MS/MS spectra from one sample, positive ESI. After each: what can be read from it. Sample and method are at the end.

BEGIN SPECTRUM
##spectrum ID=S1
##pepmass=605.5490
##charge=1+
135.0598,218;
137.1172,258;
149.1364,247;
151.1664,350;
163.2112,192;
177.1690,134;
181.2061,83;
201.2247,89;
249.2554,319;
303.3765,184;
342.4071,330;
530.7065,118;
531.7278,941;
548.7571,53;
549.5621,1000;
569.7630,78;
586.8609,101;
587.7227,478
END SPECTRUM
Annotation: Ion formula probably C39H73O4+. Elutes at 3210 s.

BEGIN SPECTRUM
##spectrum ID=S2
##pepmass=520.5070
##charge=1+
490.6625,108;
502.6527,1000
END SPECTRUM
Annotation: Composition C34H66NO2+; not identified further. This scan alone may not settle the call. Some main peaks are unassigned, so the spectrum may be mixed. Elutes at 3213 s.

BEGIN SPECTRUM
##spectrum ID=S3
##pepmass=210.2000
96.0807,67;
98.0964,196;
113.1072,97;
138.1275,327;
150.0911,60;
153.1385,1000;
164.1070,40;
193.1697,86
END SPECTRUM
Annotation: No confident formula. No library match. Elutes at 3213 s.

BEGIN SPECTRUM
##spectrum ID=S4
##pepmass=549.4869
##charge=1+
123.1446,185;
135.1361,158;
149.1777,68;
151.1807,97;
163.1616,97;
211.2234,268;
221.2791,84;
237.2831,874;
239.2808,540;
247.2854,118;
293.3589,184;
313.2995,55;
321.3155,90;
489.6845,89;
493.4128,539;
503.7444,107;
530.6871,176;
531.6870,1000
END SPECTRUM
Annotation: Composition C35H65O4+; not identified further. This scan alone may not settle the call. Elutes at 3220 s.

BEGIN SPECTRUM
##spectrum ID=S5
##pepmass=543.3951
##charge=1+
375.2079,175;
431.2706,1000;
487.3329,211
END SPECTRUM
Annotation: Mass differences fit C4H8 to 487.3329. Tentative formulas, best first: C34H56O3P+, score 0.87; C36H51N2O2+, score 0.10. The first would be C34H55O3P as [M+H]+. If C34H56O3P+: assigned ions: 487.3329 C30H48O3P+, 431.2706 C26H40O3P+, 375.2079 C22H32O3P+. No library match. Elutes at 3220 s.

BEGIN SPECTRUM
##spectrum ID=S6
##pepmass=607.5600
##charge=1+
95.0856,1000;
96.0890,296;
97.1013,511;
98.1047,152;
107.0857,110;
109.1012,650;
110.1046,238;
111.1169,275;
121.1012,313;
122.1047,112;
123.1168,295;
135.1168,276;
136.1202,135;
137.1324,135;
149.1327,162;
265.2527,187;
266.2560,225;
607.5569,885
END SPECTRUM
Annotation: Fragments with one fitting formula: 149.1327 C11H17+, 137.1324 C10H17+, 135.1168 C10H15+, 123.1168 C9H15+, 121.1012 C9H13+, 111.1169 C8H15+, 109.1012 C8H13+, 107.0857 C8H11+, 97.1013 C7H13+, 95.0856 C7H11+. No confident formula. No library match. Elutes at 3223 s.

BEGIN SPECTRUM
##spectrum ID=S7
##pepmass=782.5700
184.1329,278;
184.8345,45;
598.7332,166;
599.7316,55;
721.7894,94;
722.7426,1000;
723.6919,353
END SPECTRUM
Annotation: Ion formula probably C44H81NO8P+. Some main peaks are unassigned, so the spectrum may be mixed. Elutes at 3236 s.

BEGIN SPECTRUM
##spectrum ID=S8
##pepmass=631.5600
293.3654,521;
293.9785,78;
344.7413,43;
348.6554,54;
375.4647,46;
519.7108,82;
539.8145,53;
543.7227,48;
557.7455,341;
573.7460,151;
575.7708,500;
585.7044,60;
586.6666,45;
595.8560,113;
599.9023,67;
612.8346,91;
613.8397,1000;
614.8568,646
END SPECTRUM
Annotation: Ion formula probably C41H75O4+. This scan alone may not settle the call. Some main peaks are unassigned, so the spectrum may be mixed. Elutes at 3237 s.

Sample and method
Organism: Homo sapiens
Instrument: LTQ Orbitrap Velos
Preparation in this study: MPLEx chloroform/methanol extraction of cell monolayers; lipid (organic) phase analysed by LC-MS/MS on an LTQ Orbitrap Velos, positive mode, HSS T3 column.
Material: primary human airway epithelial cells
Time: 48 h
Method: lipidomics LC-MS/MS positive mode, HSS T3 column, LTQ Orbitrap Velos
Treatment: mock infection
Dataset: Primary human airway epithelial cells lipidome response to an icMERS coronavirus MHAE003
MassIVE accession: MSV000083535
